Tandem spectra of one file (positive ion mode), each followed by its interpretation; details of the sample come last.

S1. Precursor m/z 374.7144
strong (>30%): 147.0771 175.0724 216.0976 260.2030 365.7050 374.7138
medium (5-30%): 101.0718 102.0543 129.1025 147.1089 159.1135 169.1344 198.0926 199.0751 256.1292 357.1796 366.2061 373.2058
Small ions: 102.0543 C4H8NO2+, 101.0718 C4H9N2O+. It comes off at 1.8 min.

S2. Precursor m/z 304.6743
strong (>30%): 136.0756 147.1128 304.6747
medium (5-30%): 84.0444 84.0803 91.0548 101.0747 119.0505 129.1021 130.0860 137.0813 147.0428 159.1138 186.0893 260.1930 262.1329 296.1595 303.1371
Small ions: 91.0548 C7H7+, 84.0803 C5H10N+. Often a marker: 91.0548 (benzyl or tropylium), 84.0803 (lysine or pipecolate immonium); isomers are possible. It comes off at 1.8 min.

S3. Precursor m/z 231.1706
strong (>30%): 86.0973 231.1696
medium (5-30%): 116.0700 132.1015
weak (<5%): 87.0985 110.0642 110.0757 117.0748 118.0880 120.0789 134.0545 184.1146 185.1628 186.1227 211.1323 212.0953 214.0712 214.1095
Ion C11H23N2O3+, likely [M+H]+ of C11H22N2O3; structure open. Likely class: Carboxylic acids and derivatives. This scan alone may not settle the call. Confidence 0.93. It comes off at 1.8 min.
Structure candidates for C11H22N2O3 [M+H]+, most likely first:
- CCCCNCC(=O)NC(C(=O)O)C(C)C 30%
- Leucylvaline, CC(C)CC(N)C(=O)NC(C(=O)O)C(C)C 11%
- H-Ile-Val-OH, CCC(C)C(N)C(=O)NC(C(=O)O)C(C)C 6%
- Valylleucine, CC(C)CC(NC(=O)C(N)C(C)C)C(=O)O 4%
- something else 49%
Annotated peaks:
- 231.1696: precursor
- 185.1628: C10H21N2O+ (loss of CH2O2)
- 132.1015: C6H14NO2+ (loss of C5H9NO)
- 116.0700: C5H10NO2+
- 86.0973: C5H12N+

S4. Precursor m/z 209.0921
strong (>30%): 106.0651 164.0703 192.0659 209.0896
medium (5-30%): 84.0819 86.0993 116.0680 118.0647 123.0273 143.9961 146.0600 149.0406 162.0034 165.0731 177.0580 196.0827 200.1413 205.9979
Tentatively 2-[[(2S)-2-amino-2-phenylacetyl]amino]acetic acid, NC(C(=O)NCC(=O)O)c1ccccc1 or a related isomer (C10H12N2O3, [M+H]+). Likely class: Carboxylic acids and derivatives. Confidence 0.64. It comes off at 1.9 min.
Structure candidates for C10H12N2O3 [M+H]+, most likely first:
- 2-[[(2S)-2-amino-2-phenylacetyl]amino]acetic acid, NC(C(=O)NCC(=O)O)c1ccccc1 64%
- something else 36%
Annotated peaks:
- 209.0896: precursor
- 192.0659: C10H10NO3+ (loss of NH3)
- 164.0703: C9H10NO2+ (loss of CH3NO)
- 146.0600: C9H8NO+ (loss of CH5NO2)
- 118.0647: C8H8N+ (loss of C2H5NO3)
- 106.0651: C7H8N+
- 84.0819: C5H10N+

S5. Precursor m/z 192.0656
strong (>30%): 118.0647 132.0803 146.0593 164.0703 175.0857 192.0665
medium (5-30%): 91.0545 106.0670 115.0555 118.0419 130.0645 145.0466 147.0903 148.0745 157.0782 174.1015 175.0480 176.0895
Tentative composition C10H10NO3+. Confidence 0.88. It comes off at 1.9 min.
Annotated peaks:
- 192.0665: precursor
- 164.0703: C9H10NO2+ (loss of CO)
- 148.0745: C9H10NO+ (loss of CO2)
- 146.0593: C9H8NO+ (loss of CH2O2)
- 130.0645: C9H8N+ (loss of CH2O3)
- 118.0647: C8H8N+ (loss of C2H2O3)
- 115.0555: C9H7+ (loss of CH3NO3)
- 91.0545: C7H7+

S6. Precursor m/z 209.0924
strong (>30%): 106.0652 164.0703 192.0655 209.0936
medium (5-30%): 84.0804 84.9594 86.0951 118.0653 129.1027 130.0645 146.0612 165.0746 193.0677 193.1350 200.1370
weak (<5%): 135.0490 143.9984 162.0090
Tentatively 2-[[(2S)-2-amino-2-phenylacetyl]amino]acetic acid, NC(C(=O)NCC(=O)O)c1ccccc1 or a related isomer (C10H12N2O3, [M+H]+). Likely class: Carboxylic acids and derivatives. Confidence 0.64. It comes off at 1.9 min.
Structure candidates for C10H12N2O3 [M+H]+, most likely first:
- 2-[[(2S)-2-amino-2-phenylacetyl]amino]acetic acid, NC(C(=O)NCC(=O)O)c1ccccc1 64%
- something else 36%
Annotated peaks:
- 209.0936: precursor
- 192.0655: C10H10NO3+ (loss of NH3)
- 164.0703: C9H10NO2+ (loss of CH3NO)
- 146.0612: C9H8NO+ (loss of CH5NO2)
- 130.0645: C9H8N+ (loss of CH5NO3)
- 118.0653: C8H8N+ (loss of C2H5NO3)
- 106.0652: C7H8N+
- 84.0804: C5H10N+

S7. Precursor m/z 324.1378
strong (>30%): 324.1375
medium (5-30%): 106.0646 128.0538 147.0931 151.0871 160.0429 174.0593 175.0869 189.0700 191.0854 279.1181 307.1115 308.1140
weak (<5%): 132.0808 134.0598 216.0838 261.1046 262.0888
Tentatively CC1(C)SC(CNC(=O)C(N)c2ccccc2)NC1C(=O)O (C15H21N3O3S, [M+H]+). Likely class: Carboxylic acids and derivatives. Confidence 0.70. It comes off at 1.9 min.
Structure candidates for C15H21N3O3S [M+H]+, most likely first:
- CC1(C)SC(CNC(=O)C(N)c2ccccc2)NC1C(=O)O 70%
- something else 30%
Annotated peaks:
- 324.1375: precursor
- 307.1115: C15H19N2O3S+ (loss of NH3)
- 279.1181: C14H19N2O2S+ (loss of CH3NO)
- 262.0888: C14H16NO2S+ (loss of CH6N2O)
- 261.1046: C14H17N2OS+ (loss of CH5NO2)
- 216.0838: C13H14NS+
- 191.0854: C7H15N2O2S+
- 189.0700: C7H13N2O2S+
- 175.0869: C10H11N2O+
- 174.0593: C7H12NO2S+
- 160.0429: C6H10NO2S+
- 151.0871: C8H11N2O+
- 147.0931: C9H11N2+
- 134.0598: C8H8NO+
- 132.0808: C9H10N+
- 128.0538: C6H10NS+
- 106.0646: C7H8N+

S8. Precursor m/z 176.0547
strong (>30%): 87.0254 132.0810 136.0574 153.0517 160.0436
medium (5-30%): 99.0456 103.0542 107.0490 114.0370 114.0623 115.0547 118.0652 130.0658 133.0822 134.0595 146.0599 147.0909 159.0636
Small ions: 115.0547 C9H7+. It comes off at 1.9 min.

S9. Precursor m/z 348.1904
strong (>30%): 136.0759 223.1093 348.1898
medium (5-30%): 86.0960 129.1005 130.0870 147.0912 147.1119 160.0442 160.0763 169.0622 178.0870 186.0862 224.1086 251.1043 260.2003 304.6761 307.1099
Ion C16H27N3NaO4+, likely [M+Na]+ of C16H27N3O4; structure open. Another ion of the same compound would help confirm this. Confidence 0.83. It comes off at 1.9 min.
Annotated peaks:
- 348.1898: precursor
- 260.2003: C15H27NNaO+ (loss of CN2O3)
- 224.1086: C15H14NO+
- 178.0870: C10H12NO2+
- 160.0763: C10H10NO+
- 147.1119: C6H15N2O2+
- 147.0912: C9H11N2+
- 136.0759: C8H10NO+
- 130.0870: C6H12NO2+
- 129.1005: C6H13N2O+
- 86.0960: C5H12N+

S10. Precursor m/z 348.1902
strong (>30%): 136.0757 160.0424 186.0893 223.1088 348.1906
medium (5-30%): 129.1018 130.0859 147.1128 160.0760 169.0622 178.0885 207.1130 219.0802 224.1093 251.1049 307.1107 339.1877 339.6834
Ion C16H27N3NaO4+, likely [M+Na]+ of C16H27N3O4; structure open. Another ion of the same compound would help confirm this. Confidence 0.88. It comes off at 1.9 min.
Annotated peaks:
- 348.1906: precursor
- 160.0760: C10H10NO+
- 136.0757: C8H10NO+
- 130.0859: C6H12NO2+
- 129.1018: C6H13N2O+

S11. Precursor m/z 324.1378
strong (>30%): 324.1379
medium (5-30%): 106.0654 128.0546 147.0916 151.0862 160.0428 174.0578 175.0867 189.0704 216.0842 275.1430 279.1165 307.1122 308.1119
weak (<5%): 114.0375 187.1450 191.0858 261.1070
Tentatively CC1(C)SC(CNC(=O)C(N)c2ccccc2)NC1C(=O)O (C15H21N3O3S, [M+H]+). Likely class: Carboxylic acids and derivatives. Confidence 0.69. It comes off at 1.8 min.
Structure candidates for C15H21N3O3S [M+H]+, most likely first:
- CC1(C)SC(CNC(=O)C(N)c2ccccc2)NC1C(=O)O 69%
- something else 31%
Annotated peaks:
- 324.1379: precursor
- 307.1122: C15H19N2O3S+ (loss of NH3)
- 279.1165: C14H19N2O2S+ (loss of CH3NO)
- 261.1070: C14H17N2OS+ (loss of CH5NO2)
- 216.0842: C13H14NS+
- 191.0858: C7H15N2O2S+
- 189.0704: C7H13N2O2S+
- 187.1450: C9H19N2O2+
- 175.0867: C10H11N2O+
- 174.0578: C7H12NO2S+
- 160.0428: C6H10NO2S+
- 151.0862: C8H11N2O+
- 147.0916: C9H11N2+
- 114.0375: C5H8NS+
- 106.0654: C7H8N+

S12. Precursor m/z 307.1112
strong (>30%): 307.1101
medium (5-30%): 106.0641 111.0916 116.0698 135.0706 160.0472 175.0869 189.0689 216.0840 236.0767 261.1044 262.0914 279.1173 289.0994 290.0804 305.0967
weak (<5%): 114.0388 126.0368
Ion C15H19N2O3S+, likely [M+H]+ of C15H18N2O3S; structure open. This scan alone may not settle the call. Confidence 0.89. It comes off at 1.9 min.
Annotated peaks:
- 307.1101: precursor
- 289.0994: C15H17N2O2S+ (loss of H2O)
- 279.1173: C14H19N2O2S+ (loss of CO)
- 262.0914: C14H16NO2S+ (loss of CH3NO)
- 261.1044: C14H17N2OS+ (loss of CH2O2)
- 216.0840: C13H14NS+ (loss of C2H5NO3)
- 189.0689: C7H13N2O2S+
- 175.0869: C10H11N2O+
- 126.0368: C6H8NS+
- 116.0698: C5H10NO2+
- 114.0388: C5H8NS+
- 111.0916: C6H11N2+
- 106.0641: C7H8N+

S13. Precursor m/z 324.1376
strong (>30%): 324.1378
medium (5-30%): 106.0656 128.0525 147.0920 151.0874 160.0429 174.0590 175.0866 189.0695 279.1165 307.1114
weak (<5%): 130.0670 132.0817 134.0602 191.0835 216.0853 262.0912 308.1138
Tentatively CC1(C)SC(CNC(=O)C(N)c2ccccc2)NC1C(=O)O (C15H21N3O3S, [M+H]+). Confidence 0.70. It comes off at 1.9 min.
Structure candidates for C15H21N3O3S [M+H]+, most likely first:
- CC1(C)SC(CNC(=O)C(N)c2ccccc2)NC1C(=O)O 70%
- something else 30%
Annotated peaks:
- 324.1378: precursor
- 307.1114: C15H19N2O3S+ (loss of NH3)
- 279.1165: C14H19N2O2S+ (loss of CH3NO)
- 262.0912: C14H16NO2S+ (loss of CH6N2O)
- 216.0853: C13H14NS+
- 191.0835: C7H15N2O2S+
- 189.0695: C7H13N2O2S+
- 175.0866: C10H11N2O+
- 174.0590: C7H12NO2S+
- 160.0429: C6H10NO2S+
- 151.0874: C8H11N2O+
- 147.0920: C9H11N2+
- 134.0602: C8H8NO+
- 132.0817: C9H10N+
- 130.0670: C6H12NS+
- 128.0525: C6H10NS+
- 106.0656: C7H8N+

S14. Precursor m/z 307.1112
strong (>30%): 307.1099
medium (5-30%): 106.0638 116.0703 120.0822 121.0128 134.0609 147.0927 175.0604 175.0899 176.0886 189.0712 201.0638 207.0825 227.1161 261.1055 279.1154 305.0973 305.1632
Ion C15H19N2O3S+, likely [M+H]+ of C15H18N2O3S; structure open. This scan alone may not settle the call. Confidence 0.91. It comes off at 1.9 min.
Annotated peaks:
- 307.1099: precursor
- 279.1154: C14H19N2O2S+ (loss of CO)
- 261.1055: C14H17N2OS+ (loss of CH2O2)
- 227.1161: C14H15N2O+ (loss of CH4O2S)
- 201.0638: C11H9N2O2+
- 189.0712: C12H13S+
- 175.0899: C7H15N2OS+
- 147.0927: C9H11N2+
- 134.0609: C8H8NO+
- 120.0822: C8H10N+
- 116.0703: C5H10NO2+
- 106.0638: C7H8N+

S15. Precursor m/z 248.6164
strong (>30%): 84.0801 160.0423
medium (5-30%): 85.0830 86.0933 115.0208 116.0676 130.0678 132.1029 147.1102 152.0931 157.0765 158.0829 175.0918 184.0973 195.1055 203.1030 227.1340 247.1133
No annotation. It comes off at 1.8 min.

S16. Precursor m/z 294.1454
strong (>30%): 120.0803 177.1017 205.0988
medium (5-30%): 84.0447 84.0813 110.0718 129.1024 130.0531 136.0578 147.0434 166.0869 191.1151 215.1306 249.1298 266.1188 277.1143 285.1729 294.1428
Tentative composition C14H20N3O4+. Confidence 0.63. It comes off at 1.8 min.
Structure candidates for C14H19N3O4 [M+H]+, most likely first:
- Phe-Gly-Ala, CC(NC(=O)CNC(=O)C(N)Cc1ccccc1)C(=O)O 5%
- Gly-Phe-Ala, CC(NC(=O)C(Cc1ccccc1)NC(=O)CN)C(=O)O 5%
- Ala-Gly-Phe, CC(N)C(=O)NCC(=O)NC(Cc1ccccc1)C(=O)O 3%
- something else 87%
Annotated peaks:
- 294.1428: precursor
- 205.0988: C11H13N2O2+ (loss of C3H7NO2)
- 177.1017: C10H13N2O+
- 166.0869: C9H12NO2+
- 147.0434: C9H7O2+
- 129.1024: C6H13N2O+
- 120.0803: C8H10N+
- 110.0718: C5H8N3+
- 84.0813: C5H10N+
- 84.0447: C4H6NO+

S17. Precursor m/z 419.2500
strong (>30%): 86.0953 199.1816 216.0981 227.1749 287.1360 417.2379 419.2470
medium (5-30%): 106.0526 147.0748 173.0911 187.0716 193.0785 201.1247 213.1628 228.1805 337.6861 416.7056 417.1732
Ion C18H35N4O7+, likely [M+H]+ of C18H34N4O7; structure open. Likely class: Polypeptides. This scan alone may not settle the call. Confidence 0.93. It comes off at 1.8 min.
Annotated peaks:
- 419.2470: precursor
- 227.1749: C12H23N2O2+
- 216.0981: C8H14N3O4+
- 213.1628: C16H21+
- 201.1247: C9H17N2O3+
- 199.1816: C11H23N2O+
- 187.0716: C7H11N2O4+
- 173.0911: C7H13N2O3+
- 147.0748: C5H11N2O3+
- 86.0953: C5H12N+

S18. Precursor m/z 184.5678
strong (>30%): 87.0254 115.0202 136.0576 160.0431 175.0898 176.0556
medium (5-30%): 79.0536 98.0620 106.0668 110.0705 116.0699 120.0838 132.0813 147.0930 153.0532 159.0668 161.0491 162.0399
Not annotated. It comes off at 1.7 min.

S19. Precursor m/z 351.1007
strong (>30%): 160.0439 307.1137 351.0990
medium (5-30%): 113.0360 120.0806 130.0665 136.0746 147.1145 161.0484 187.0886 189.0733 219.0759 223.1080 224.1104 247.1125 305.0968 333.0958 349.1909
Ion C16H19N2O5S+, likely [M+H]+ of C16H18N2O5S; structure open. This scan alone may not settle the call. Confidence 0.91. It comes off at 1.8 min.
Annotated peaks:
- 351.0990: precursor
- 307.1137: C15H19N2O3S+ (loss of CO2)
- 305.0968: C15H17N2O3S+ (loss of CH2O2)
- 223.1080: C11H15N2O3+
- 219.0759: C11H11N2O3+
- 189.0733: C12H13S+
- 187.0886: C8H15N2OS+
- 160.0439: C6H10NO2S+
- 136.0746: C8H10NO+
- 130.0665: C9H8N+
- 120.0806: C8H10N+
- 113.0360: C4H5N2O2+

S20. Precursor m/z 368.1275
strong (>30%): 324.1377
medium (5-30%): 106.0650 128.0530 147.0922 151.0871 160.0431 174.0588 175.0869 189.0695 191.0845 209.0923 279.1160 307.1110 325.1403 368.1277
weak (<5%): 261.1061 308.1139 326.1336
Tentatively CC1(C)SC(C(NC(=O)C(N)c2ccccc2)C(=O)O)NC1C(=O)O or a related isomer (C16H21N3O5S, [M+H]+). Likely class: Carboxylic acids and derivatives. Confidence 0.51. It comes off at 1.8 min.
Structure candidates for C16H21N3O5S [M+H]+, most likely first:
- CC1(C)SC(C(NC(=O)C(N)c2ccccc2)C(=O)O)NC1C(=O)O 51%
- something else 49%
Annotated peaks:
- 368.1277: precursor
- 324.1377: C15H22N3O3S+ (loss of CO2)
- 307.1110: C15H19N2O3S+ (loss of CH3NO2)
- 279.1160: C14H19N2O2S+ (loss of C2H3NO3)
- 261.1061: C14H17N2OS+
- 209.0923: C10H13N2O3+
- 175.0869: C10H11N2O+
- 174.0588: C7H12NO2S+
- 160.0431: C6H10NO2S+
- 151.0871: C8H11N2O+
- 147.0922: C9H11N2+
- 128.0530: C6H10NS+
- 106.0650: C7H8N+

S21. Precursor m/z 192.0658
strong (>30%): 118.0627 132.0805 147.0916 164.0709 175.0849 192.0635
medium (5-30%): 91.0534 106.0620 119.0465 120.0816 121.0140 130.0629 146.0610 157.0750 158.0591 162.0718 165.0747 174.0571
Tentative composition C10H10NO3+. It comes off at 1.9 min.

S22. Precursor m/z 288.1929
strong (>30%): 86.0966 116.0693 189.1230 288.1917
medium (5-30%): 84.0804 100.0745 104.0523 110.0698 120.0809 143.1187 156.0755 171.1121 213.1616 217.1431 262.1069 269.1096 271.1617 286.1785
Tentative composition C13H26N3O4+. This scan alone may not settle the call. Confidence 0.72. It comes off at 1.8 min.
Annotated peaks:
- 288.1917: precursor
- 217.1431: C11H21O4+ (loss of C2H5N3)
- 213.1616: C11H21N2O2+ (loss of C2H5NO2)
- 189.1230: C8H17N2O3+ (loss of C5H9NO)
- 171.1121: C8H15N2O2+
- 156.0755: C6H10N3O2+
- 143.1187: C7H15N2O+
- 120.0809: C8H10N+
- 116.0693: C5H10NO2+
- 110.0698: C5H8N3+
- 100.0745: C5H10NO+
- 86.0966: C5H12N+
- 84.0804: C5H10N+

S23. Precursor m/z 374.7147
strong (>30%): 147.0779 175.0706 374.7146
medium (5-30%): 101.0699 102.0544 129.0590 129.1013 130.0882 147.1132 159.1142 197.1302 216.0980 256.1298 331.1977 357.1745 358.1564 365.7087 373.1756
Small ions: 102.0544 C4H8NO2+, 101.0699 C4H9N2O+. It comes off at 1.8 min.

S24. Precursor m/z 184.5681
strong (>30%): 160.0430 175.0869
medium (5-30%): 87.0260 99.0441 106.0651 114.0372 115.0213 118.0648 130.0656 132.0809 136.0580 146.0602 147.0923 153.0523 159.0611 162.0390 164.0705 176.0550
Unassigned. It comes off at 1.9 min.

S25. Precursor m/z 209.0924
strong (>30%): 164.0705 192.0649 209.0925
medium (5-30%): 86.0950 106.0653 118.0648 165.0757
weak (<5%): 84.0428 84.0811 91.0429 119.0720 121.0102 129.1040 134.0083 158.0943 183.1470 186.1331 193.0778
Tentatively 2-[[(2S)-2-amino-2-phenylacetyl]amino]acetic acid, NC(C(=O)NCC(=O)O)c1ccccc1 or a related isomer (C10H12N2O3, [M+H]+). Likely class: Carboxylic acids and derivatives. Confidence 0.66. It comes off at 1.9 min.
Structure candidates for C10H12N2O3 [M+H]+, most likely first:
- 2-[[(2S)-2-amino-2-phenylacetyl]amino]acetic acid, NC(C(=O)NCC(=O)O)c1ccccc1 66%
- something else 34%
Annotated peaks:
- 209.0925: precursor
- 192.0649: C10H10NO3+ (loss of NH3)
- 164.0705: C9H10NO2+ (loss of CH3NO)
- 118.0648: C8H8N+ (loss of C2H5NO3)
- 106.0653: C7H8N+

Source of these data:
Sample origin: Mus musculus
Mass spectrometer: maXis
Preparation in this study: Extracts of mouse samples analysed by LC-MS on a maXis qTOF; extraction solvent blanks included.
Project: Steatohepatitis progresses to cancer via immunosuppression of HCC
